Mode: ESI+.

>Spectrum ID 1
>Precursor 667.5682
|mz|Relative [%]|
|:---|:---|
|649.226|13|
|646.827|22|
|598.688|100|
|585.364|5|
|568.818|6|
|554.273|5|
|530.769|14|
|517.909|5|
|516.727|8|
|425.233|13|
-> Likely inorganic or metal-containing ion. (p = 0.65). Retention 547 s.

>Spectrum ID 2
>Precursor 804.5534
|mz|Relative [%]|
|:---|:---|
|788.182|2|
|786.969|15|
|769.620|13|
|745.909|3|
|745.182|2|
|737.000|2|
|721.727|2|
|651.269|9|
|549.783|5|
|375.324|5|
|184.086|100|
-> Tentative composition C46H79NO8P+. (p = 0.52). Retention 673 s.
Peak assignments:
375.324 = C25H43O2+

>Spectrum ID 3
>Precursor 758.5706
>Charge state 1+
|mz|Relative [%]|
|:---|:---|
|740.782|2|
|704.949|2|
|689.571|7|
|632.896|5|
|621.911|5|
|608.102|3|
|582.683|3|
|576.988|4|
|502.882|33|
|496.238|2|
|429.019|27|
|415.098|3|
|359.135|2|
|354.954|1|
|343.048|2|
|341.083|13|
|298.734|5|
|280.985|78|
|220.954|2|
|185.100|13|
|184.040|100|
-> Tentative composition C42H81NO8P+. Retention 723 s.

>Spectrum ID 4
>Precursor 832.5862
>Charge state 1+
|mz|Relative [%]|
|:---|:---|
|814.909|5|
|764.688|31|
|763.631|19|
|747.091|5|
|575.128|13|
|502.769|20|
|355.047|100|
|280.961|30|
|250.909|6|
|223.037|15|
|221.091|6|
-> Tentative composition C48H83NO8P+. Retention 759 s.

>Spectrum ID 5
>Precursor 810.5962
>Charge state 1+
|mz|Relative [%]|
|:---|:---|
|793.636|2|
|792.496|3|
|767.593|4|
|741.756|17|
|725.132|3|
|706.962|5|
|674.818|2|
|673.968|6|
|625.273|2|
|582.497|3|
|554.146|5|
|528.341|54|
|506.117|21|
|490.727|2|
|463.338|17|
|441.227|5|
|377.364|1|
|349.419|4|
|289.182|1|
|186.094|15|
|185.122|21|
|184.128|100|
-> Tentative composition C46H85NO8P+. A better scan would help confirm this. Some main peaks are unassigned, so the spectrum may be mixed. Retention 822 s.

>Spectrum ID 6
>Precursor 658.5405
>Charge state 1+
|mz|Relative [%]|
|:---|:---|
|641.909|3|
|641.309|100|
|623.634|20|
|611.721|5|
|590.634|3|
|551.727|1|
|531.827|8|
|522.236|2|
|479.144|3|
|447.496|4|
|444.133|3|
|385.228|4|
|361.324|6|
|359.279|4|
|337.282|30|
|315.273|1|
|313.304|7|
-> Tentative composition C39H73NNaO5+. This ion alone may not settle the call. Some main peaks are unassigned, so the spectrum may be mixed. Retention 900 s.

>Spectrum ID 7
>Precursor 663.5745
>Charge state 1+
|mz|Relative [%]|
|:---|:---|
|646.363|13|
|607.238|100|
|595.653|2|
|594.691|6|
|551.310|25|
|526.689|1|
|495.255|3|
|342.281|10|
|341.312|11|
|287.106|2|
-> Tentative composition C41H76NO5+. The selected precursor is its M+1 isotope peak. Retention 1055 s.

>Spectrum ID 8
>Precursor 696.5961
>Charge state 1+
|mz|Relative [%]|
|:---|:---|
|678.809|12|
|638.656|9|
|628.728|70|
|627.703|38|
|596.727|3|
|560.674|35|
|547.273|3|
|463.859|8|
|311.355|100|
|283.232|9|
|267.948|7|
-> Likely inorganic or metal-containing ion. (p = 0.65). Retention 1108 s.

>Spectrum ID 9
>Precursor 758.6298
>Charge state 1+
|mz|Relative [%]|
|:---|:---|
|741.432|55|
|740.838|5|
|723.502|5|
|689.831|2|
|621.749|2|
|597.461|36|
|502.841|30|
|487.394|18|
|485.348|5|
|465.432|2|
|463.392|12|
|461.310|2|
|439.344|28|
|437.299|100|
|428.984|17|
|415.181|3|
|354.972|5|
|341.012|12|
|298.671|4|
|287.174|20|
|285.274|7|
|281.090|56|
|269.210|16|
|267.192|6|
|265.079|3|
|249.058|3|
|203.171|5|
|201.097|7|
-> Tentative composition C47H84NO6+. Some main peaks are unassigned, so the spectrum may be mixed. Retention 1174 s.

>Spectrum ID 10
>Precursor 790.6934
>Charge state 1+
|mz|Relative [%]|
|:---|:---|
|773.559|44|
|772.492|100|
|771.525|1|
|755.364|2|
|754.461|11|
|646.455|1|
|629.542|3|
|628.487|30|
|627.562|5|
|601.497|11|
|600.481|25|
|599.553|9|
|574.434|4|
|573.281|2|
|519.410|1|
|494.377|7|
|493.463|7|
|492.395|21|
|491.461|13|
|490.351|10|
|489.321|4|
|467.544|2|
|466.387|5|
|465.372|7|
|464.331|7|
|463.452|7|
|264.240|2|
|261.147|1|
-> Tentative composition C49H92NO6+. A better scan would help confirm this. Some main peaks are unassigned, so the spectrum may be mixed. Retention 1260 s.

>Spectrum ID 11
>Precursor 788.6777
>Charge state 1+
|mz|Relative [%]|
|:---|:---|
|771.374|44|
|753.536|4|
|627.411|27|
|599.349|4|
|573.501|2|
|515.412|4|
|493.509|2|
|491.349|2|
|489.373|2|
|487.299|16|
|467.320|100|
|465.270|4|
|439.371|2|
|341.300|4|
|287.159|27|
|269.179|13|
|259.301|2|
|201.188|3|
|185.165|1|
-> Tentative composition C49H90NO6+. A better scan would help confirm this. Some main peaks are unassigned, so the spectrum may be mixed. Retention 1284 s.

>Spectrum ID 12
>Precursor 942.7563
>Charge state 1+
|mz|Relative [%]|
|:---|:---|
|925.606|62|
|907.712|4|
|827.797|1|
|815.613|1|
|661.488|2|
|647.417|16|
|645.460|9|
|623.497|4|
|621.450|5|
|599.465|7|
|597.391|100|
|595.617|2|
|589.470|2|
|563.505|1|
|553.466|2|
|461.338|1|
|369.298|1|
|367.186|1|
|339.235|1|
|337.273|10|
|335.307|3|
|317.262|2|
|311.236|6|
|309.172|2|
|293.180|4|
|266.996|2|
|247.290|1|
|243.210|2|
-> Tentative composition C61H100NO6+. Some main peaks are unassigned, so the spectrum may be mixed. Retention 1296 s.

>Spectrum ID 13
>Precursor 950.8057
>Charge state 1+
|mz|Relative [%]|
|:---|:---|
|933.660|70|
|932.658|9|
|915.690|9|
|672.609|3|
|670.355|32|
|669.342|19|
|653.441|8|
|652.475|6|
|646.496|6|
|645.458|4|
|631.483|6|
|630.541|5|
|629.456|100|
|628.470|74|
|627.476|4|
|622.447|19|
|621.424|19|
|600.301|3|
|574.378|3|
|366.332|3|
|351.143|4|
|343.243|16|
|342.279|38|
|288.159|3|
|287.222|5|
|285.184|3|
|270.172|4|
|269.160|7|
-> Tentative composition C61H106NO6+. The selected precursor is its M+2 isotope peak. Retention 1340 s.

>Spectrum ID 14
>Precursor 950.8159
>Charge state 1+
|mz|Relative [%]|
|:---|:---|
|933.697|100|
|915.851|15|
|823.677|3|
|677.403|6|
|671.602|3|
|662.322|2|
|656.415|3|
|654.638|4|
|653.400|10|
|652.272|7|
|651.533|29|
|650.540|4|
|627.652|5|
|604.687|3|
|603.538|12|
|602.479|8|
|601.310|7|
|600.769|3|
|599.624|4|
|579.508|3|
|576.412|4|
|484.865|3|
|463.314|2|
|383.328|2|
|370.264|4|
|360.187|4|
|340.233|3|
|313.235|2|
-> Tentative composition C61H108NO6+. Some main peaks are unassigned, so the spectrum may be mixed. Retention 1407 s.

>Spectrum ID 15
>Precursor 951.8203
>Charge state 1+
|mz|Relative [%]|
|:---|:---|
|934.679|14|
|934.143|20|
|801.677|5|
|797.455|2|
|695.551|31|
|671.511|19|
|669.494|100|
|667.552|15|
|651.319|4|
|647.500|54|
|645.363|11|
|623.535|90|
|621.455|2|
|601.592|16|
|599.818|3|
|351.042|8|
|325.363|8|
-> Tentative composition C61H108NO6+. The selected precursor is its M+1 isotope peak. (p = 0.64). Retention 1412 s.

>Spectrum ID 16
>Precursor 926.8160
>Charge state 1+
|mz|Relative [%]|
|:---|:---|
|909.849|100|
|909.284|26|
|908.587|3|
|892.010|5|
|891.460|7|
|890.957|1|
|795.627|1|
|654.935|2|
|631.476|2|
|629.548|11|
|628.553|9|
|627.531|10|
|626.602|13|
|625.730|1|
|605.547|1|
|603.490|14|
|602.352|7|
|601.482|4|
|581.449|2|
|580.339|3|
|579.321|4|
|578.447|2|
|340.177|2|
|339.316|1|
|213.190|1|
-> Tentative composition C59H108NO6+. Some main peaks are unassigned, so the spectrum may be mixed. Retention 1445 s.

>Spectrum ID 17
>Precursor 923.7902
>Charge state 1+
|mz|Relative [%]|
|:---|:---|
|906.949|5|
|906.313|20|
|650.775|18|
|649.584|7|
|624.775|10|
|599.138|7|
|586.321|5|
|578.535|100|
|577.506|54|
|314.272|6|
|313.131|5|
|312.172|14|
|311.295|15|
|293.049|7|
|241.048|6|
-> Tentative composition C59H104NO6+. The selected precursor is its M+1 isotope peak. (p = 0.63). Retention 1464 s.

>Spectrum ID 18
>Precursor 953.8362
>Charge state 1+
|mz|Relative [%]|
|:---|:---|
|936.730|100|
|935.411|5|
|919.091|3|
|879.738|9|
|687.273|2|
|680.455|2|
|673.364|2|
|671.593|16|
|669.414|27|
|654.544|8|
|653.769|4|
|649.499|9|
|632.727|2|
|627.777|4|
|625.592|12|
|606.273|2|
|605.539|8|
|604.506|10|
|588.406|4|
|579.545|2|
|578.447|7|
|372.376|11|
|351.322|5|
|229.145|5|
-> Tentative composition C61H110NO6+. The selected precursor is its M+1 isotope peak. Retention 1476 s.

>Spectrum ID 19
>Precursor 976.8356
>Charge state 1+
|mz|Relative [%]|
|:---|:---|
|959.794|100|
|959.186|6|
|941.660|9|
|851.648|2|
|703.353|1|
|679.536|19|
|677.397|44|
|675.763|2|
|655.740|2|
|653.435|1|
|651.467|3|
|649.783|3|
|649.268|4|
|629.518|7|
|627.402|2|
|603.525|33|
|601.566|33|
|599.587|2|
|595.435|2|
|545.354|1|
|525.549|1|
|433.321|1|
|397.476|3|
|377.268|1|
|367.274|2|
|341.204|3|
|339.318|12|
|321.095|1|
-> Tentative composition C63H110NO6+. Retention 1481 s.

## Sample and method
Species: Mus musculus
Mass spectrometer: LTQ-FT Thermo Scientific
Study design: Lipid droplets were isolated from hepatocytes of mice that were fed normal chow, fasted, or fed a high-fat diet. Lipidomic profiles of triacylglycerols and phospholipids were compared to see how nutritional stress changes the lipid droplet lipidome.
Material: hepatocyte lipid droplets
Method: TG positive mode LC-MS, LTQ ion trap
Genotype: wild type
Treatment: fed normal chow diet
Project: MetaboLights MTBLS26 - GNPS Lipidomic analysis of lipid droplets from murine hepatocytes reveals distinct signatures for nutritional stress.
